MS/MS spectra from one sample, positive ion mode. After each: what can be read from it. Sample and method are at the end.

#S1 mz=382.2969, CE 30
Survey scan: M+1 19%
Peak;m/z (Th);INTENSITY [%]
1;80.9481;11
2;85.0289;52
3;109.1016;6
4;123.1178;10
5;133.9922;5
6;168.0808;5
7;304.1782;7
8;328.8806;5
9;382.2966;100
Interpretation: Ion formula probably C22H40NO4+. Eluted at 43 s.
Fragment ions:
- m/z 382.2966 C22H40NO4+ precursor
- m/z 168.0808 C12H10N+
- m/z 123.1178 C9H15+
- m/z 109.1016 C8H13+
- m/z 85.0289 C4H5O2+

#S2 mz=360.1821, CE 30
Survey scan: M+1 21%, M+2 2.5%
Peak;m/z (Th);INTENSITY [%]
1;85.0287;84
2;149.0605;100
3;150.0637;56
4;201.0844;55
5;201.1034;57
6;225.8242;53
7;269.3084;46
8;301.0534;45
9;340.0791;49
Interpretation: Ion formula probably C20H26NO5+. Some main peaks are unassigned, so the spectrum may be mixed. Eluted at 45 s.

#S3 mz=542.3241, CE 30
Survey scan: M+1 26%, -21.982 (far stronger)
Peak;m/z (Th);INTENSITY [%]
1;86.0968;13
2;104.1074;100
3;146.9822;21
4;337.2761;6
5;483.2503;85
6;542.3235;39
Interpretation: Likely formula C26H50NO7P ([M+Na]+, ion C26H50NNaO7P+). Eluted at 70 s.
Fragment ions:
- m/z 542.3235 C26H50NNaO7P+ precursor
- m/z 483.2503 C23H41NaO7P+ (loss of C3H9N)
- m/z 146.9822 C2H5NaO4P+
- m/z 104.1074 C5H14NO+
- m/z 86.0968 C5H12N+

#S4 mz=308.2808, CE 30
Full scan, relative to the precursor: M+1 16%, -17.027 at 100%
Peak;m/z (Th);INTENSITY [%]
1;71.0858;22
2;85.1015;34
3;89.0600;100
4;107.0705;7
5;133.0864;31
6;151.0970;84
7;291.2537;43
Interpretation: Tentatively 2-[2-(2-decoxyethoxy)ethoxy]ethanol, CCCCCCCCCCOCCOCCOCCO or a related isomer (C16H34O4, [M+NH4]+). Likely class: Organooxygen compounds. Eluted at 76 s.
Fragment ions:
- m/z 291.2537 C16H35O4+ (loss of NH3)
- m/z 151.0970 C6H15O4+
- m/z 107.0705 C4H11O3+
- m/z 85.1015 C6H13+
- m/z 71.0858 C5H11+
Chance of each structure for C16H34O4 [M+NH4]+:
- 2-[2-(2-decoxyethoxy)ethoxy]ethanol, CCCCCCCCCCOCCOCCOCCO 0.56
- 2-[2-[2-(8-methylnonoxy)ethoxy]ethoxy]ethanol, CC(C)CCCCCCCOCCOCCOCCO 0.11
- not listed 0.33

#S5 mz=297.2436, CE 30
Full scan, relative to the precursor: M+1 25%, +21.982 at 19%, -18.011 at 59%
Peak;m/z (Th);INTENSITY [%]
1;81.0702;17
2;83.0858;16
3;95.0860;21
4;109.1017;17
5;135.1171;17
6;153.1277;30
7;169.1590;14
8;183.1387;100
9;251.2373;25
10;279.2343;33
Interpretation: Likely formula C18H32O3 ([M+H]+, ion C18H33O3+). Eluted at 90 s.
Fragment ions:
- m/z 251.2373 C17H31O+ (loss of CH2O2)
- m/z 183.1387 C11H19O2+
- m/z 169.1590 C11H21O+
- m/z 153.1277 C10H17O+
- m/z 135.1171 C10H15+
- m/z 109.1017 C8H13+
- m/z 95.0860 C7H11+
- m/z 83.0858 C6H11+
- m/z 81.0702 C6H9+

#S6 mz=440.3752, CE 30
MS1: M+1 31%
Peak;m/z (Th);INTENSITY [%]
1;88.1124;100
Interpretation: Ion formula probably C26H50NO4+. Eluted at 98 s.
Fragment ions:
- m/z 88.1124 C5H14N+

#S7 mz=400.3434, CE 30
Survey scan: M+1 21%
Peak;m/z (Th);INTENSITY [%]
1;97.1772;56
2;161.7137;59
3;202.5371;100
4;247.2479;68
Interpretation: Ion formula probably C23H46NO4+. A better scan would help confirm this. Some main peaks are unassigned, so the spectrum may be mixed. Eluted at 134 s.

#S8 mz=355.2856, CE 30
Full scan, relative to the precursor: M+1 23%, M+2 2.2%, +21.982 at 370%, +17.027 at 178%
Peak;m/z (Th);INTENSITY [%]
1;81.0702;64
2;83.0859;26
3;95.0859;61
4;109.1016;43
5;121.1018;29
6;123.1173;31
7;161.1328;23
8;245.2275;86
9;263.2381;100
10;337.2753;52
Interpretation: Likely formula C21H38O4 ([M+H]+, ion C21H39O4+). Eluted at 135 s.
Fragment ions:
- m/z 337.2753 C21H37O3+ (loss of H2O)
- m/z 263.2381 C18H31O+ (loss of C3H8O3)
- m/z 245.2275 C18H29+
- m/z 161.1328 C12H17+
- m/z 123.1173 C9H15+
- m/z 121.1018 C9H13+
- m/z 109.1016 C8H13+
- m/z 95.0859 C7H11+
- m/z 83.0859 C6H11+
- m/z 81.0702 C6H9+

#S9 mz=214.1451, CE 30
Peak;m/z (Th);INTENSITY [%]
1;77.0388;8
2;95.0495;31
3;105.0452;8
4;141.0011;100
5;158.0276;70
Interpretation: Low-mass fragments fit 95.0495 C6H7O+. The spectrum may be mixed. Eluted at 169 s.

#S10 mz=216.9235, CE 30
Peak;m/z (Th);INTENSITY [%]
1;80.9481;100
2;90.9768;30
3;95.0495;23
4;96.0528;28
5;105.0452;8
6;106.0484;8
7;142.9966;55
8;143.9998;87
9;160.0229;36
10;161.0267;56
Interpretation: Probably not a sample metabolite as such: salt cluster ion, C2O2ClF3Na3+. The spectrum may be mixed. Eluted at 180 s.

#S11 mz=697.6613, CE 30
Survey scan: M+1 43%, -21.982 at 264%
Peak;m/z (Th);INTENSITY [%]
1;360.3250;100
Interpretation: Ion formula probably C44H86N2NaO2+. Eluted at 225 s.
Fragment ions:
- m/z 360.3250 C22H43NNaO+

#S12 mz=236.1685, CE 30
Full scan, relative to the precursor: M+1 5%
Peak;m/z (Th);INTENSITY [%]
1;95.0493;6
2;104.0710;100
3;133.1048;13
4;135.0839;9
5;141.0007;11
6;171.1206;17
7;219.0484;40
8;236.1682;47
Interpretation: Low-mass fragments fit 104.0710 C4H10NO2+. Eluted at 225 s.

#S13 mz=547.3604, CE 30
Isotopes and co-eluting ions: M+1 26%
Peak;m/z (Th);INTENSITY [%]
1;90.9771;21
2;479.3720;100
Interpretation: Ranked ion formulas (unconfirmed): C27H51N2O9+ 0.13. Eluted at 259 s.

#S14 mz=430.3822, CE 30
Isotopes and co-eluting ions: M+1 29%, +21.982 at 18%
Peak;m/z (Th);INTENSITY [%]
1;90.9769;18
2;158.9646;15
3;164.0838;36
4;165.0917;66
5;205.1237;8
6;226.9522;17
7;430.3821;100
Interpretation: Low-mass fragments fit 165.0917 C10H13O2+. Ranked ion formulas (unconfirmed): C25H53NO2P+ 0.11. Eluted at 319 s.

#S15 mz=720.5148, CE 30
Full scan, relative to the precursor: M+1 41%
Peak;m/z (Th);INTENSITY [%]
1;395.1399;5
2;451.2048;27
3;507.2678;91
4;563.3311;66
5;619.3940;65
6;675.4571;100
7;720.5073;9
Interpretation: Precursor loses C2H7N to 675.4571. Ranked ion formulas (unconfirmed): C45H71NO4P+ 0.35. Eluted at 353 s.

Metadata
Organism or sample type: Homo sapiens
MS platform: Thermo Q Exactive Plus Orbitrap
Run details: time: time point 9; material: jejunum lumen supernatant; method: CSH, positive mode; factor: Time point 9
Project: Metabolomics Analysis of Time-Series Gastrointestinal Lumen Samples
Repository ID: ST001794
